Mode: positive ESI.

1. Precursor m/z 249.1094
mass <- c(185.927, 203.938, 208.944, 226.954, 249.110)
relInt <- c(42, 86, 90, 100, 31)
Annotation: Likely inorganic or metal-containing ion. Eluted at 3.4 min.

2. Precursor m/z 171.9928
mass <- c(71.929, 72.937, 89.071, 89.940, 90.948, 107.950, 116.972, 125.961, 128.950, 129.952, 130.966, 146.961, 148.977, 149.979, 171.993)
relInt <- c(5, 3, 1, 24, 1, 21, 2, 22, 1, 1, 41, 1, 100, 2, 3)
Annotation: Likely inorganic or metal-containing ion. Eluted at 3.4 min.

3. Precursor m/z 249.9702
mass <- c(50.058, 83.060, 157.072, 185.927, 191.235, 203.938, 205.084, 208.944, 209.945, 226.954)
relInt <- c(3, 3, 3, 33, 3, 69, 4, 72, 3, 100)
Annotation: Likely inorganic or metal-containing ion. Eluted at 3.5 min.

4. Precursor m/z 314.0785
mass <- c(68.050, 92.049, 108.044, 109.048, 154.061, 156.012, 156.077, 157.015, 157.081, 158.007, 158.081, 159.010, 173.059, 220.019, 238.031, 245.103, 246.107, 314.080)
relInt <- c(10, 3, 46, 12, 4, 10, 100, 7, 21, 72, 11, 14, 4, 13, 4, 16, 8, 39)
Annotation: No confident formula. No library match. Eluted at 3.6 min.

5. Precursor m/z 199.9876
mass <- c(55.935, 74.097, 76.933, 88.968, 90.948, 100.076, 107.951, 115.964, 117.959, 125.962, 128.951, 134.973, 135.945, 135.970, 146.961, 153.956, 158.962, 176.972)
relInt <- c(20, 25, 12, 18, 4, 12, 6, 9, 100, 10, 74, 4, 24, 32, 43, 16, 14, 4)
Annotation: Likely inorganic or metal-containing ion. Eluted at 3.7 min.

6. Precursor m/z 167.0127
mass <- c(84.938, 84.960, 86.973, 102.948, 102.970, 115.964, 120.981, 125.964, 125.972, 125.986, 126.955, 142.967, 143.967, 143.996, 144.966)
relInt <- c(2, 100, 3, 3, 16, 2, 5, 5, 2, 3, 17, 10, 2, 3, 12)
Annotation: Likely inorganic or metal-containing ion. Eluted at 3.7 min.

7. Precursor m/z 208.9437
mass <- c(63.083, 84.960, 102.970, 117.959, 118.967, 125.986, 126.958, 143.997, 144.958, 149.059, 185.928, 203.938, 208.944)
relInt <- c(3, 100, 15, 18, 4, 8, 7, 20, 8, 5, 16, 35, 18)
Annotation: Likely inorganic or metal-containing ion. Eluted at 3.7 min.

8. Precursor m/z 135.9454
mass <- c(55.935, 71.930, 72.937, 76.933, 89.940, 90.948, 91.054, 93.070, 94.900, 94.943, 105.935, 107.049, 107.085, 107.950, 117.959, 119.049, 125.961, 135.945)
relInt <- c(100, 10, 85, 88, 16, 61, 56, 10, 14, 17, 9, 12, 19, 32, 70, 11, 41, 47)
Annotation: Likely inorganic or metal-containing ion. Eluted at 3.7 min.

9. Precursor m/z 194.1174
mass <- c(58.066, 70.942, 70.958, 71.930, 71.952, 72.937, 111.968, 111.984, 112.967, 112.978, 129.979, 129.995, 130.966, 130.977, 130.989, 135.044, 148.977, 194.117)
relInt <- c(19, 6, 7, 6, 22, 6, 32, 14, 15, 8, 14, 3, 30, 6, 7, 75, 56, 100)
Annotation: Tentatively (4-carboxyphenyl)methyl-trimethylazanium, C[N+](C)(C)Cc1ccc(C(=O)O)cc1 (C11H16NO2, [M]+). Eluted at 3.8 min.

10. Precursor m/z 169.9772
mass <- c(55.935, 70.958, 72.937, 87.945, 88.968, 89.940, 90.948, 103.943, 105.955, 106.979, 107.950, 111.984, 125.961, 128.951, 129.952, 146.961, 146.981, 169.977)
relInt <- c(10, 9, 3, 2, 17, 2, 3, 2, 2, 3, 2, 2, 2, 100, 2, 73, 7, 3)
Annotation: Likely inorganic or metal-containing ion. Eluted at 3.8 min.

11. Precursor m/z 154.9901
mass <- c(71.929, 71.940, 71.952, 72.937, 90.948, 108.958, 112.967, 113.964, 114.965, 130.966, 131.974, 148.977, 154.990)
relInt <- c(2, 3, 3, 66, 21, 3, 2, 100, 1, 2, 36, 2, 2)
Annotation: Likely inorganic or metal-containing ion. Eluted at 3.8 min.

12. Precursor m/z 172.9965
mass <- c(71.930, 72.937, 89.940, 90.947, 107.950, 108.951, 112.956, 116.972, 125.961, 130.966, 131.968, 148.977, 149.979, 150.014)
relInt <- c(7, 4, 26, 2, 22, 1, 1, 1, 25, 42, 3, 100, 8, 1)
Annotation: Likely inorganic or metal-containing ion. Eluted at 3.8 min.

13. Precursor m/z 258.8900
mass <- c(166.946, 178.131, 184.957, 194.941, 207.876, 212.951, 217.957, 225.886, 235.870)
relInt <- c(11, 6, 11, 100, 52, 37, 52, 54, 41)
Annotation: Likely inorganic or metal-containing ion. Eluted at 3.8 min.

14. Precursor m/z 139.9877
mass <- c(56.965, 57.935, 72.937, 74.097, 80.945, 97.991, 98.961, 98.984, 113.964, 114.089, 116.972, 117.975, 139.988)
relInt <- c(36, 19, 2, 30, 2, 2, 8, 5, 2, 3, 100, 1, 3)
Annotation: Likely inorganic or metal-containing ion. Eluted at 3.8 min.

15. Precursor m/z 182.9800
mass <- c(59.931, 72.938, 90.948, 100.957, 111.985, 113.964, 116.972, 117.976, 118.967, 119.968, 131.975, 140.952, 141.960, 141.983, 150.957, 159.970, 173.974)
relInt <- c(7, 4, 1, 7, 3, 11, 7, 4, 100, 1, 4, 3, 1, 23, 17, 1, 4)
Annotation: Likely inorganic or metal-containing ion. Eluted at 3.9 min.

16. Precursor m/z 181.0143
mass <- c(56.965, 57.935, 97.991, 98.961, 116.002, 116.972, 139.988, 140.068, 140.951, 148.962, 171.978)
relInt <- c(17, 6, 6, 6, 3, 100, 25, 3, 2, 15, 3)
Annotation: Likely inorganic or metal-containing ion. Eluted at 3.9 min.

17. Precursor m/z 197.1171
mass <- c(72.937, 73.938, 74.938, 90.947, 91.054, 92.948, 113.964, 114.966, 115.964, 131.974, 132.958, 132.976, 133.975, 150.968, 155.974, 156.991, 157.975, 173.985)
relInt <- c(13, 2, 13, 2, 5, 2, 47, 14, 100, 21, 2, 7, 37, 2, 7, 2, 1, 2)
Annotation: Likely inorganic or metal-containing ion. Eluted at 4.1 min.

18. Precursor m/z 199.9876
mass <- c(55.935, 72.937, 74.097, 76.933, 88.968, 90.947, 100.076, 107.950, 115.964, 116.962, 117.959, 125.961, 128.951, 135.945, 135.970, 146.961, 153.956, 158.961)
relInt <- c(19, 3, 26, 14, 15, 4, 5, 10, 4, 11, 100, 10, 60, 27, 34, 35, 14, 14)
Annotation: Likely inorganic or metal-containing ion. Eluted at 4.2 min.

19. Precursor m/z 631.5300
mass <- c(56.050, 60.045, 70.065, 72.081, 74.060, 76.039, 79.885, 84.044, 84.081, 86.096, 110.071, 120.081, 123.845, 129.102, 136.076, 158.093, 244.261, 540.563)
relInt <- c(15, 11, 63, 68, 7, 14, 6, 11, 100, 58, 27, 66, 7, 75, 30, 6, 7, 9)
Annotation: No confident formula. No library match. Eluted at 4.2 min.

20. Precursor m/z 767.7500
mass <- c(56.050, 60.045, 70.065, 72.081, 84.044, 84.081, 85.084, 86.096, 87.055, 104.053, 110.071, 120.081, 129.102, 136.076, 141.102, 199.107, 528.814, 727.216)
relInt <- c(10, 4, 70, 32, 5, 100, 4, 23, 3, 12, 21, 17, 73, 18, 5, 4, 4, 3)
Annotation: No confident formula. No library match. Eluted at 4.2 min.

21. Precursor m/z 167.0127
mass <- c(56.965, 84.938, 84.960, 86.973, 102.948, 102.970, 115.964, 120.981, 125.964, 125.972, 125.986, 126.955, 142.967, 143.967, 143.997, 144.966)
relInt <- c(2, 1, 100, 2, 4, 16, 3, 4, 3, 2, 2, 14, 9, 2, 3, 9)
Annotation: Likely inorganic or metal-containing ion. Eluted at 4.2 min.

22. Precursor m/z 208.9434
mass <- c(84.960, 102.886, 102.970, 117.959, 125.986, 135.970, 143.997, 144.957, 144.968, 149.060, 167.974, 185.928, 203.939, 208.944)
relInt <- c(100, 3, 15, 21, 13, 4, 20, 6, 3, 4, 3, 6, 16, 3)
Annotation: Likely inorganic or metal-containing ion. Eluted at 4.2 min.

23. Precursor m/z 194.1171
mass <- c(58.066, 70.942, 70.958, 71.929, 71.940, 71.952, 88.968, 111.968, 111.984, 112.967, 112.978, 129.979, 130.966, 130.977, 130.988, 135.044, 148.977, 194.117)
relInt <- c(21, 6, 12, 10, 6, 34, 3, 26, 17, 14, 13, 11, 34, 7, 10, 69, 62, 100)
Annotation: Tentatively (4-carboxyphenyl)methyl-trimethylazanium, C[N+](C)(C)Cc1ccc(C(=O)O)cc1 (C11H16NO2, [M]+). Much of the strong signal is not assigned to this ion. Eluted at 4.3 min.

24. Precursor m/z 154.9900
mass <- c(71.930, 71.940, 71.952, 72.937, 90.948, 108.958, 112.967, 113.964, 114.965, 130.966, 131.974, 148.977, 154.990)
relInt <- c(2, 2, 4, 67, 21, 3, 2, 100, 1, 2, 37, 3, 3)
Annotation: Likely inorganic or metal-containing ion. Eluted at 4.3 min.

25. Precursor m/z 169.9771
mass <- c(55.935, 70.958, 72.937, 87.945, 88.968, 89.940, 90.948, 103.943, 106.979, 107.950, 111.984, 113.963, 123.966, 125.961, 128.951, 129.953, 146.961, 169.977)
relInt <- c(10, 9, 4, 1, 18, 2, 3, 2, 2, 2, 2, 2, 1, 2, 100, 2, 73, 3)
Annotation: Likely inorganic or metal-containing ion. Eluted at 4.3 min.

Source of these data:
Species: Mus musculus
Acquired on: Q Exactive
Preparation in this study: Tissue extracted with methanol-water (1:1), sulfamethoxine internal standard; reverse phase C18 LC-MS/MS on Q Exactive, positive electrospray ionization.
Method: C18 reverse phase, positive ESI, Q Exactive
Sex: female
Material: uterus
Extract: methanol-water (1:1)
Project: ABX 3D Mouse Plates 17-21
